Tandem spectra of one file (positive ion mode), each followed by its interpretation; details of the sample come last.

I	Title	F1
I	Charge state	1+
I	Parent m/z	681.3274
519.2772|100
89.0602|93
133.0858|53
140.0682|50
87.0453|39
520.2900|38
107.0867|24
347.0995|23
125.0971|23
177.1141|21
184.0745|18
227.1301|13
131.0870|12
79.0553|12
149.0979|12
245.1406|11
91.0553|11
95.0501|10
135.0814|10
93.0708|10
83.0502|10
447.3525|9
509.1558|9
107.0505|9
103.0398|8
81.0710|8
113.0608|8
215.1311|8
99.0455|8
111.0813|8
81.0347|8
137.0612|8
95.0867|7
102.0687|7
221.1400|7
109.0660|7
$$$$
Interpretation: Precursor loses C6H10O5 to 519.2772. Ion C29H54NaO16+, likely [M+Na]+ of C29H54O16; structure open. Another ion of the same compound would help confirm this. (p = 0.82). Retention time: 4.0 min.

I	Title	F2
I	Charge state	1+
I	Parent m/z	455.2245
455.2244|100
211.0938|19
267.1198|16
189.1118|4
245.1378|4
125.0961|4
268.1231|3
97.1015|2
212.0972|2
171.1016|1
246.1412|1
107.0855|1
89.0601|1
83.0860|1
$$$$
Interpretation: Fragment formulas: 267.1198 C12H20NaO5+, 211.0938 C9H16NaO4+. Best ion formula, uncertain: C21H36NaO9+. Retention time: 4.0 min.

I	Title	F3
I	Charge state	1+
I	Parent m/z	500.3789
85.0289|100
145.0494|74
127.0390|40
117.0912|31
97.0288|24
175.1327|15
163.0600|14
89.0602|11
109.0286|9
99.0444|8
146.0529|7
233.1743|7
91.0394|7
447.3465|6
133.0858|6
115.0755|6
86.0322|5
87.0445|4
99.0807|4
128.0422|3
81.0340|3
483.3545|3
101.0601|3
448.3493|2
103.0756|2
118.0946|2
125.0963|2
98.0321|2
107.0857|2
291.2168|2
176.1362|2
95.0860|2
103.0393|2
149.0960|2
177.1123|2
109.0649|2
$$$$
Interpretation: Fragment formulas: 175.1327 C9H19O3+, 145.0494 C6H9O4+, 127.0390 C6H7O3+, 117.0912 C6H13O2+, 97.0288 C5H5O2+, 85.0289 C4H5O2+. Tentatively PPG (8), CC(O)COC(C)COC(C)COC(C)COC(C)COC(C)COC(C)COC(C)CO or a related isomer (C24H50O9, [M+NH4]+). Class: Organooxygen compounds. (p = 0.54). Retention time: 4.0 min.
Structure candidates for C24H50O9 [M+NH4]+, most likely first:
  0.18 PPG (8), CC(O)COC(C)COC(C)COC(C)COC(C)COC(C)COC(C)COC(C)CO
  0.04 OCCCOCCCOCCCOCCCOCCCOCCCOCCCOCCCO
  0.78 not listed

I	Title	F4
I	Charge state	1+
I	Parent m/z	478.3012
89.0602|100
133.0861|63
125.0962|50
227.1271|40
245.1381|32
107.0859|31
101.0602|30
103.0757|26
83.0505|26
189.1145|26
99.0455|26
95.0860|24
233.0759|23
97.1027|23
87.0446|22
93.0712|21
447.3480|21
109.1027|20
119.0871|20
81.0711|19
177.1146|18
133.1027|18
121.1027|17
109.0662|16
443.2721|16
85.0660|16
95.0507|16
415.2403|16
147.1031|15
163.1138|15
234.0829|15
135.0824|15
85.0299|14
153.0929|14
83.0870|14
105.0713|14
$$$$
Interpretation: Best ion formula, uncertain: C23H44NO9+. This scan alone may not settle the call. Retention time: 4.0 min.

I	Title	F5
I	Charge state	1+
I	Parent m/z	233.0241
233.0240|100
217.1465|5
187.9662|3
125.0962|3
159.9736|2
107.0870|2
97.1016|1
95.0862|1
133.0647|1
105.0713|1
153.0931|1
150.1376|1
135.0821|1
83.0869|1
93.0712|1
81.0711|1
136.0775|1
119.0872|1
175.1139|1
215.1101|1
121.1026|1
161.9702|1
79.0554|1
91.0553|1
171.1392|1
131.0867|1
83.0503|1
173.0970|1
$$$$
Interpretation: Precursor loses C2H7N to 187.9662. Ion formula C9H11Cl2N2O+; adduct and structure open. This scan alone may not settle the call. Retention time: 4.0 min.

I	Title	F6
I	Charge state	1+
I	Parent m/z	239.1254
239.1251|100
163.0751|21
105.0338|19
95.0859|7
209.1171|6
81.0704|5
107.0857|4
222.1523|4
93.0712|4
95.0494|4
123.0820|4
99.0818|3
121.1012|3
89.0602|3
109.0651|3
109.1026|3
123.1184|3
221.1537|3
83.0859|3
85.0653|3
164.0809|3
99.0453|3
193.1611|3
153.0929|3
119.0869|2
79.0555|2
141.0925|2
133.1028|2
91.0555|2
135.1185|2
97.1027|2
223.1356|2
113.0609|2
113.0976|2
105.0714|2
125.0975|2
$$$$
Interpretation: Ion formula C11H20NaO4+; adduct and structure open. Another ion of the same compound would help confirm this. Retention time: 4.0 min.

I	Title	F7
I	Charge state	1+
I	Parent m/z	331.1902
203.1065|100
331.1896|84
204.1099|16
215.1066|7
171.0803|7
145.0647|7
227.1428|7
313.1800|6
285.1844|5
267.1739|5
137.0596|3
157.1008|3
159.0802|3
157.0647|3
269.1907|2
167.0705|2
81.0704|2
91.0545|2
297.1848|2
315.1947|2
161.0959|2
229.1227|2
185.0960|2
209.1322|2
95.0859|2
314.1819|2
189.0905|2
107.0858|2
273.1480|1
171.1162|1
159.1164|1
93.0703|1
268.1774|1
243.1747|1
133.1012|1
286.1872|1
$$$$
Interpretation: Fragments: 215.1066 C14H15O2+, 203.1065 C13H15O2+. Tentatively 15-Hydroxy-7-oxodehydroabietic acid, CC(C)(O)c1ccc2c(c1)C(=O)CC1C(C)(C(=O)O)CCCC21C or a related isomer (C20H26O4, [M+H]+). (p = 0.56). Retention time: 4.0 min.
Structure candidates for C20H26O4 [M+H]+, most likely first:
  0.39 15-Hydroxy-7-oxodehydroabietic acid, CC(C)(O)c1ccc2c(c1)C(=O)CC1C(C)(C(=O)O)CCCC21C
  0.61 not listed

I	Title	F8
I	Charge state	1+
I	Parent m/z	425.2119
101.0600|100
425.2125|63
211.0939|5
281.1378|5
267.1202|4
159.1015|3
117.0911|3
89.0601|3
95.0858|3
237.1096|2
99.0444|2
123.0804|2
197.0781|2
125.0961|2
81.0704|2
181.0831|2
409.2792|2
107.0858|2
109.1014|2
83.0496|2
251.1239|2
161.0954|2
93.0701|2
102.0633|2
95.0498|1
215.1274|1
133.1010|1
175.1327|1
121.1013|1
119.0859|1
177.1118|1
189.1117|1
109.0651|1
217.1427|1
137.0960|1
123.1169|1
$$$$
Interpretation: Main product ions: 281.1378 C15H21O5+, 211.0939 C9H16NaO4+, 101.0600 C5H9O2+. Ion C20H34NaO8+, likely [M+Na]+ of C20H34O8; structure open. (p = 0.74). Retention time: 4.0 min.
Structure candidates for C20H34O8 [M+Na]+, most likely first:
  0.22 Botcinolide, CCCCC(O)C=CC(=O)OC1C(C)OC(=O)C(C)C(O)C(C)(O)C(O)C1C
  0.78 not listed

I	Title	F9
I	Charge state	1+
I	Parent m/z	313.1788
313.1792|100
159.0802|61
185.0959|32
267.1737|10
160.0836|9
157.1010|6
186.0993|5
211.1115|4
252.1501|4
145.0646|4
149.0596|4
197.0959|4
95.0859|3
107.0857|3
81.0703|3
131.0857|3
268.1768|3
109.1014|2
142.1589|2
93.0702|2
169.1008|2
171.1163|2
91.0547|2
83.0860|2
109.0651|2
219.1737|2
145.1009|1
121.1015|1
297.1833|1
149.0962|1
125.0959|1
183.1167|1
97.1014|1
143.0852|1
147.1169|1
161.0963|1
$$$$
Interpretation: Precursor loses CH2O2 to 267.1737. Main product ions: 185.0959 C13H13O+, 159.0802 C11H11O+. Ion C20H25O3+, likely [M+H]+ of C20H24O3; structure open. Class: Prenol lipids. (p = 0.80). Retention time: 4.0 min.
Structure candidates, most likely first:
  0.09 C=C(C)c1ccc2c(c1)C(=O)CC1C(C)(C(=O)O)CCCC21C as [M+H]+ (in silico)
  0.08 15-Hydroxy-7-oxodehydroabietic acid, CC(C)(O)c1ccc2c(c1)C(=O)CC1C(C)(C(=O)O)CCCC21C as [M+H-H2O]+
  0.83 not listed

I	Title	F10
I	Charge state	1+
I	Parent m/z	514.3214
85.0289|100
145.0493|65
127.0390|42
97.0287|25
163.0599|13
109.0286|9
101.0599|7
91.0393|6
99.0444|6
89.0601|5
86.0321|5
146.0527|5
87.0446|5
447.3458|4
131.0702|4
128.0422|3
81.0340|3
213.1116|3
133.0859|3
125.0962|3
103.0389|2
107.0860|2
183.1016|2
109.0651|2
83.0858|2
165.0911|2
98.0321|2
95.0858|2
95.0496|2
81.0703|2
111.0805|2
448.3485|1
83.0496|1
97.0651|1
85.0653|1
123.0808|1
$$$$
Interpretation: Fragment formulas: 145.0493 C6H9O4+, 127.0390 C6H7O3+, 97.0287 C5H5O2+, 85.0289 C4H5O2+. Best ion formula, uncertain: C23H48NO11+. (p = 0.50). Retention time: 4.1 min.

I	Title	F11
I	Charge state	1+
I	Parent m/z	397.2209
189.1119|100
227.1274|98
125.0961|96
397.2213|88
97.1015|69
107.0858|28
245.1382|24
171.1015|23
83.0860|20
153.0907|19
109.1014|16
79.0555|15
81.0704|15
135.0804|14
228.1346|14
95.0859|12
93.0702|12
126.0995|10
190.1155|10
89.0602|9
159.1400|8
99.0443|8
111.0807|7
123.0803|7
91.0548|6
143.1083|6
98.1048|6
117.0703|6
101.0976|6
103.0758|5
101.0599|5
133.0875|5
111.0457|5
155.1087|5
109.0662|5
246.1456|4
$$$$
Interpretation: Best ion formula, uncertain: C21H33O7+. Another ion of the same compound would help confirm this. (p = 0.86). Retention time: 4.1 min.

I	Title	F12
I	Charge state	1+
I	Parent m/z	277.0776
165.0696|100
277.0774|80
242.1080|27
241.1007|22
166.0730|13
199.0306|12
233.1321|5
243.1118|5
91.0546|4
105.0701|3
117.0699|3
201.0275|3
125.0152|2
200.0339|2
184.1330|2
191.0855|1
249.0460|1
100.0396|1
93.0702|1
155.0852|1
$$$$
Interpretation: Precursor loses HCl to 241.1007, C6H6 to 199.0306. Fragments: 241.1007 C19H13+, 199.0306 C13H8Cl+, 165.0696 C13H9+. [M+H-H2O]+ of C19H15ClO; best candidate, uncertain: (2-Chlorophenyl)diphenylmethanol, OC(c1ccccc1)(c1ccccc1)c1ccccc1Cl. Class: Triphenyl compounds. (p = 0.69). Retention time: 4.1 min.
Structure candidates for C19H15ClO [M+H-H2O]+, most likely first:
  0.69 (2-Chlorophenyl)diphenylmethanol, OC(c1ccccc1)(c1ccccc1)c1ccccc1Cl
  0.03 (4-chlorophenyl)-diphenylmethanol, OC(c1ccccc1)(c1ccccc1)c1ccc(Cl)cc1
  0.28 not listed

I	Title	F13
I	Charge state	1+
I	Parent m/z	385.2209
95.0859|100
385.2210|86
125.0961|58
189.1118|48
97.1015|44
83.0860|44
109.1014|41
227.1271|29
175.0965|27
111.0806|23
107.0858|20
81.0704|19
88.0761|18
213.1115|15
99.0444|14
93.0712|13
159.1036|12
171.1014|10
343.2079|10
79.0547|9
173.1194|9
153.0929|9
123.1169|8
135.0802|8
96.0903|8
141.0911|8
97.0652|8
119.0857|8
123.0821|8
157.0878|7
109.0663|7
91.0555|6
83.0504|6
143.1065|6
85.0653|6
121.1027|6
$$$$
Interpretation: Best ion formula, uncertain: C20H33O7+. Another ion of the same compound would help confirm this. (p = 0.85). Retention time: 4.1 min.

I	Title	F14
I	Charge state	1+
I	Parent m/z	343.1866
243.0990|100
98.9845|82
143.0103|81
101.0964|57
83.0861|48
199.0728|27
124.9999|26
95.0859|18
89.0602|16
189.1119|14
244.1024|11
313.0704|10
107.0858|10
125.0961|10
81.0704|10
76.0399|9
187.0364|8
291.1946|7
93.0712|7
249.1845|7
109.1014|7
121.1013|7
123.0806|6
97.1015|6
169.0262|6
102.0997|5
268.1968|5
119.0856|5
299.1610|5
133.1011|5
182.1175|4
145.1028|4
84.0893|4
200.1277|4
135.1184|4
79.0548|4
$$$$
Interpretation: Assigned ions: 243.0990 C8H20O6P+, 199.0728 C6H16O5P+, 143.0103 C2H8O5P+, 101.0964 C6H13O+, 98.9845 H4O4P+, 83.0861 C6H11+. [M+H]+ of C14H31O7P; best candidate, uncertain: bis(2-butoxyethyl) 2-hydroxyethyl phosphate, CCCCOCCOP(=O)(OCCO)OCCOCCCC. Class: Organic phosphoric acids and derivatives. (p = 0.60). Retention time: 4.1 min.
Structure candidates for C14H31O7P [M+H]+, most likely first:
  0.60 bis(2-butoxyethyl) 2-hydroxyethyl phosphate, CCCCOCCOP(=O)(OCCO)OCCOCCCC
  0.05 CCCCOCCOCCOP(=O)(O)OCCOCCCC (in silico)
  0.35 not listed

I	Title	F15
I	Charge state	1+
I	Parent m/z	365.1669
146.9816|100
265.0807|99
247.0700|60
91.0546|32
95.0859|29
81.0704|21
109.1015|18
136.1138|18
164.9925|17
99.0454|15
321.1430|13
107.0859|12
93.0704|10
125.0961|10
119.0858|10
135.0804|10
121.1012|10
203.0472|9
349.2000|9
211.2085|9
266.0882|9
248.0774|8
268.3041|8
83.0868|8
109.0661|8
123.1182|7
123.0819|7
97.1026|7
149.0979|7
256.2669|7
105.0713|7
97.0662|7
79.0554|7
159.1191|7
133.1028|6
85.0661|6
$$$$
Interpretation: Low-mass fragments fit 125.0961 C8H13O+, 119.0858 C9H11+, 109.1015 C8H13+, 107.0859 C8H11+, 95.0859 C7H11+, 93.0704 C7H9+, 91.0546 C7H7+, 81.0704 C6H9+. No formula scored well. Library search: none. Retention time: 4.1 min.

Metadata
Source given for the study: environmental samples
Instrument: Q Exactive
Sample metadata: setting: roommates apartment; material: surface swab; extract: 50% ethanol swab
Title: MS Human Habitat Group 4
Repository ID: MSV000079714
